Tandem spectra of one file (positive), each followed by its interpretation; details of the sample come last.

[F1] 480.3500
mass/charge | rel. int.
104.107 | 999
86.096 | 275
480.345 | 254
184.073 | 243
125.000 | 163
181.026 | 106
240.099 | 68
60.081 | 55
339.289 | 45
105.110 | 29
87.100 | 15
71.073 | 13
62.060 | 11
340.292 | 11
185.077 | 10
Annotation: Low-mass fragments fit 104.107 C5H14NO+, 86.096 C5H12N+, 60.081 C3H10N+. Possible markers: 104.107 (choline). No formula scored well. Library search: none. Retention time: 312 s.

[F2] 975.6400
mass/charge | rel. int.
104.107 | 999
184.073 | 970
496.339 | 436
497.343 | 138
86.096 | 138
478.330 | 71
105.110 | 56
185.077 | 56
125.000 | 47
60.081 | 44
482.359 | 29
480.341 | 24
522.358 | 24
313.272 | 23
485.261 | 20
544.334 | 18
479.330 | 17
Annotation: Low-mass fragments fit 104.107 C5H14NO+, 86.096 C5H12N+. Possible markers: 104.107 (choline). No formula scored well. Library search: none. Retention time: 309 s.

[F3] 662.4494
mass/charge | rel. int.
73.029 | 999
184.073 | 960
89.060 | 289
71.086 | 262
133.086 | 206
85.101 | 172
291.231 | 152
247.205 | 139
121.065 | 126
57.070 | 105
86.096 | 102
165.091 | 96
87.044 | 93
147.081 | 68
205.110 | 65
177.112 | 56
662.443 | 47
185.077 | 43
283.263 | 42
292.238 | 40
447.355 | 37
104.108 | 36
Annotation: Low-mass fragments fit 89.060 C4H9O2+, 87.044 C4H7O2+, 86.096 C5H12N+, 85.101 C6H13+, 73.029 C3H5O2+, 71.086 C5H11+, 57.070 C4H9+. Possible markers: 89.060 (polyethylene glycol unit). No formula scored well. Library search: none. Retention time: 328 s.

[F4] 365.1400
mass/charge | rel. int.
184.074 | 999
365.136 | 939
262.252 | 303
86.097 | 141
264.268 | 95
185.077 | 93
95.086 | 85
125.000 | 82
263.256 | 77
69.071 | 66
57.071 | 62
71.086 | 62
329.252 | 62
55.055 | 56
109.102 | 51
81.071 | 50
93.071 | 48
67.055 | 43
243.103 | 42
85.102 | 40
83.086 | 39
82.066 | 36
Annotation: Low-mass fragments fit 95.086 C7H11+, 86.097 C5H12N+, 81.071 C6H9+, 71.086 C5H11+, 69.071 C5H9+, 57.071 C4H9+, 55.055 C4H7+. No formula scored well. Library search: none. Retention time: 315 s.

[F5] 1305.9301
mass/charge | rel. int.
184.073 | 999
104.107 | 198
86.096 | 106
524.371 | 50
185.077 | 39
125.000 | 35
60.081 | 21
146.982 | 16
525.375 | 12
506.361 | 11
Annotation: Low-mass fragments fit 104.107 C5H14NO+, 86.096 C5H12N+. Possible markers: 104.107 (choline). No formula scored well. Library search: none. Retention time: 320 s.

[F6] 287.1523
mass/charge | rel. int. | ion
180.081 | 999 | C13H10N+
181.088 | 712 | C13H11N+•
57.070 | 269 | C4H9+
71.086 | 179 | C5H11+
287.154 | 170 | precursor
85.101 | 117 | 
182.092 | 101 | 
195.095 | 39 | 
184.076 | 38 | 
83.086 | 26 | 
81.070 | 15 | 
95.086 | 15 | 
236.240 | 14 | 
69.070 | 14 | 
165.116 | 14 | 
271.124 | 11 | 
Annotation: Tentative composition C20H19N2+. A better scan would help confirm this. Estimated probability 0.65. Retention time: 321 s.

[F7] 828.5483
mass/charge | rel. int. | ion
184.073 | 999 | 
146.982 | 465 | C2H5NaO4P+
86.096 | 409 | C5H12N+
645.485 | 77 | 
647.500 | 51 | 
125.000 | 48 | 
646.487 | 42 | 
185.077 | 41 | 
81.070 | 39 | 
95.085 | 37 | 
67.055 | 34 | 
57.070 | 32 | 
104.107 | 32 | 
91.054 | 29 | 
79.054 | 27 | 
93.070 | 25 | 
71.073 | 25 | 
769.473 | 22 | 
71.086 | 21 | 
60.081 | 20 | 
105.070 | 19 | 
131.085 | 17 | 
Annotation: Tentative composition C46H80NNaO8P+. Likely class: Glycerophospholipids. Estimated probability 0.85. Retention time: 317 s.

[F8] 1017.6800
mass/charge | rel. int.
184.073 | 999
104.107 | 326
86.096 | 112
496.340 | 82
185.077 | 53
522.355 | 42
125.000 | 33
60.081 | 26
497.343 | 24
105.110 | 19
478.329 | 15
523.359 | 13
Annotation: Low-mass fragments fit 104.107 C5H14NO+, 86.096 C5H12N+. Possible markers: 104.107 (choline). No formula scored well. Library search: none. Retention time: 307 s.

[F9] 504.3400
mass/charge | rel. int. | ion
104.107 | 999 | C5H14NO+
445.269 | 623 | C21H43NaO6P+ (loss of C3H9N)
86.096 | 300 | C5H12N+
504.343 | 202 | precursor
446.272 | 150 | 
146.982 | 88 | C2H5NaO4P+
105.110 | 66 | 
184.073 | 63 | 
365.305 | 60 | 
444.257 | 46 | 
264.273 | 34 | 
265.276 | 31 | 
95.086 | 30 | 
81.071 | 29 | 
67.055 | 27 | 
62.061 | 25 | 
445.210 | 23 | 
447.279 | 20 | 
60.082 | 13 | 
69.070 | 12 | 
87.100 | 12 | 
93.070 | 11 | 
Annotation: Tentatively the lipid LPC O-16:0 (C24H52NO6P, [M+Na]+). Estimated probability 0.63. Retention time: 312 s.

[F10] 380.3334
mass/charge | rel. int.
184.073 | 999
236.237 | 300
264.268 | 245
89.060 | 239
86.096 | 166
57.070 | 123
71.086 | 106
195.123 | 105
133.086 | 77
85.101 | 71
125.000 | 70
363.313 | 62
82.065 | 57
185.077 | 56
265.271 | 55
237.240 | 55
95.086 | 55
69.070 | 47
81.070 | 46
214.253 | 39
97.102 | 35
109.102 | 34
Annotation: Low-mass fragments fit 95.086 C7H11+, 89.060 C4H9O2+, 86.096 C5H12N+, 85.101 C6H13+, 82.065 C5H8N+, 71.086 C5H11+, 57.070 C4H9+. Possible markers: 89.060 (polyethylene glycol unit). No formula scored well. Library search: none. Retention time: 327 s.

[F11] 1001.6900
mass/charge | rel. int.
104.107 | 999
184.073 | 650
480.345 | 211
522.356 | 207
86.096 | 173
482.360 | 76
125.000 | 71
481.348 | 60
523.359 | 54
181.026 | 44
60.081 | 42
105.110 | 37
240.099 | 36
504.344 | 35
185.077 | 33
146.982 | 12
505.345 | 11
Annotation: Low-mass fragments fit 104.107 C5H14NO+, 86.096 C5H12N+. Possible markers: 104.107 (choline). No formula scored well. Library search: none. Retention time: 311 s.

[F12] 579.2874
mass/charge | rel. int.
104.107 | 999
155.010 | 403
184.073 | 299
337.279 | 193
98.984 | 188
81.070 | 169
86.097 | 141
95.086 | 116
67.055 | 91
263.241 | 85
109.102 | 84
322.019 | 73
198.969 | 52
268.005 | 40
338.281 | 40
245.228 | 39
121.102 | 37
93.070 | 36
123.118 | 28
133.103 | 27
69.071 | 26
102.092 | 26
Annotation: Low-mass fragments fit 104.107 C5H14NO+, 95.086 C7H11+, 86.097 C5H12N+, 81.070 C6H9+, 67.055 C5H7+. Possible markers: 104.107 (choline). No formula scored well. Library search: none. Retention time: 307 s.

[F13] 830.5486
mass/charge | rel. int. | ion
184.073 | 999 | 
104.107 | 946 | C5H14NO+
459.248 | 396 | 
518.322 | 379 | 
86.096 | 260 | C5H12N+
146.982 | 163 | C2H5NaO4P+
519.325 | 121 | 
460.251 | 90 | 
313.273 | 79 | C19H37O3+
105.110 | 68 | 
185.079 | 43 | 
125.001 | 32 | 
184.050 | 32 | 
60.081 | 26 | 
Annotation: Tentative composition C42H82NNaO11P+. Estimated probability 0.78. Retention time: 306 s.

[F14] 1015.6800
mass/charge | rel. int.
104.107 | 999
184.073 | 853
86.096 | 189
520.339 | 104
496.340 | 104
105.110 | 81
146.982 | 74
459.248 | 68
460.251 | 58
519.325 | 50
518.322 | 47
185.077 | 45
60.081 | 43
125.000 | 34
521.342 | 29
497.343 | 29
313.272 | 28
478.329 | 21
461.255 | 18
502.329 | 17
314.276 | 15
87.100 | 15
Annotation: Low-mass fragments fit 104.107 C5H14NO+, 86.096 C5H12N+. Possible markers: 104.107 (choline). No formula scored well. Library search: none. Retention time: 305 s.

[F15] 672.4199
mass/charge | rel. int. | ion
184.073 | 999 | 
86.096 | 175 | C5H12N+
489.355 | 106 | 
146.982 | 80 | C2H5NaO4P+
613.347 | 51 | C30H55NaO9P+ (loss of C3H9N)
125.000 | 43 | 
490.359 | 39 | 
185.077 | 26 | 
614.349 | 20 | 
60.081 | 18 | 
672.420 | 18 | precursor
109.101 | 17 | 
104.107 | 15 | 
67.054 | 13 | 
Annotation: Tentative composition C33H64NNaO9P+. Likely class: Glycerophospholipids. Estimated probability 0.63. Retention time: 327 s.

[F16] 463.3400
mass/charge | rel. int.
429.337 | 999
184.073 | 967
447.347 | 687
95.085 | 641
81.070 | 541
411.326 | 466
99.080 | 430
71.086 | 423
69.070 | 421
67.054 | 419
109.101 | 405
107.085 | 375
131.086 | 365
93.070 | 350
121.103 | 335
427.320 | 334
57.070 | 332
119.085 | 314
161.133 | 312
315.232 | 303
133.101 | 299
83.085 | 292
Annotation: Mass differences fit 2 H2O to 427.320. Low-mass fragments fit 161.133 C12H17+, 133.101 C10H13+, 131.086 C10H11+, 119.085 C9H11+, 109.101 C8H13+, 107.085 C8H11+, 95.085 C7H11+, 93.070 C7H9+, 83.085 C6H11+, 81.070 C6H9+, 71.086 C5H11+, 69.070 C5H9+, 67.054 C5H7+, 57.070 C4H9+. Candidate ion formulas, none certain: C28H47O5+ (96% of fragment height). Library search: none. Retention time: 325 s.

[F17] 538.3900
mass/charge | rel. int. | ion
184.073 | 999 | C5H15NO4P+
104.107 | 631 | C5H14NO+
86.096 | 146 | C5H12N+
538.387 | 110 | precursor
125.000 | 56 | C2H6O4P+
185.077 | 53 | 
60.081 | 43 | C3H10N+
520.375 | 42 | C27H55NO6P+ (loss of H2O)
105.110 | 35 | 
89.060 | 22 | 
57.070 | 18 | 
282.278 | 18 | 
95.085 | 17 | 
109.101 | 15 | 
133.086 | 14 | 
258.109 | 14 | 
Annotation: Tentatively the lipid LPC 19:0 (C27H56NO7P, [M+H]+). Estimated probability 0.56. Retention time: 325 s.

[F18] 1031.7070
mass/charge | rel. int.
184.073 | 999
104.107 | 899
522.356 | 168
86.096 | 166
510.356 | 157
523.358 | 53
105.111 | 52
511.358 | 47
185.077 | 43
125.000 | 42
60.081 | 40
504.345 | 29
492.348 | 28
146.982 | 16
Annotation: Low-mass fragments fit 104.107 C5H14NO+, 86.096 C5H12N+. Possible markers: 104.107 (choline). No formula scored well. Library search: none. Retention time: 312 s.

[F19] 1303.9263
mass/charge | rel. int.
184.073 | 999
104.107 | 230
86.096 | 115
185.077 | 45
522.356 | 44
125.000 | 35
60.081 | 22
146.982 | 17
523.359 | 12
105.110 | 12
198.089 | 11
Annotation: Low-mass fragments fit 104.107 C5H14NO+, 86.096 C5H12N+. Possible markers: 104.107 (choline). No formula scored well. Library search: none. Retention time: 310 s.

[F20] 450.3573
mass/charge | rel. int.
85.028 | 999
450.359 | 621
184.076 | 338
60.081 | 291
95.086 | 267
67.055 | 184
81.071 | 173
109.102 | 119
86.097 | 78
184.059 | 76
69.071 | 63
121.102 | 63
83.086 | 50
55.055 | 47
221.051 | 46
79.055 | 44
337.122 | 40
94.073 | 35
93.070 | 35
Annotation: Candidate ion formulas, none certain: C27H48NO4+ (86% of fragment height). Top candidate: [M+H]+ of C27H47NO4. Assuming C27H48NO4+: fragment formulas: 184.076 C12H10NO+, 184.059 C8H10NO4+, 109.102 C8H13+, 95.086 C7H11+, 86.097 C5H12N+, 85.028 C4H5O2+, 83.086 C6H11+, 81.071 C6H9+, 79.055 C6H7+, 69.071 C5H9+, 67.055 C5H7+, 60.081 C3H10N+, 55.055 C4H7+. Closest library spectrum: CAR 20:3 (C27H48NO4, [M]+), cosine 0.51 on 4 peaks; too weak to name it. Retention time: 306 s.

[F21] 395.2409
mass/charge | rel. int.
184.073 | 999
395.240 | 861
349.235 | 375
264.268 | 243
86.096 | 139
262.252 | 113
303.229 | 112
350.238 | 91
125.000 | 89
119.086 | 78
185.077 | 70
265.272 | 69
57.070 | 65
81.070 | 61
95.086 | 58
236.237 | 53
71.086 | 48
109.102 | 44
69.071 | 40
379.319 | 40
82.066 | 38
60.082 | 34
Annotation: Mass differences fit CH2O2 to 349.235. Low-mass fragments fit 119.086 C9H11+, 95.086 C7H11+, 86.096 C5H12N+, 81.070 C6H9+, 57.070 C4H9+. No formula scored well. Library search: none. Retention time: 316 s.

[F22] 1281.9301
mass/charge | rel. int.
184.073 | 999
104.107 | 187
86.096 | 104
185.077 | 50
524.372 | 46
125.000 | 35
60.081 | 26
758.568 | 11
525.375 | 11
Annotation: Low-mass fragments fit 104.107 C5H14NO+, 86.096 C5H12N+. Possible markers: 104.107 (choline). No formula scored well. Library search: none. Retention time: 320 s.

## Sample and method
Species: Homo sapiens
Acquired on: Q Exactive
Preparation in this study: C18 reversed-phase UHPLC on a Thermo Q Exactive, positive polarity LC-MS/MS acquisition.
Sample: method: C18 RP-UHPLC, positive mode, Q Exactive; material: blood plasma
Project: ONR HumanStudy
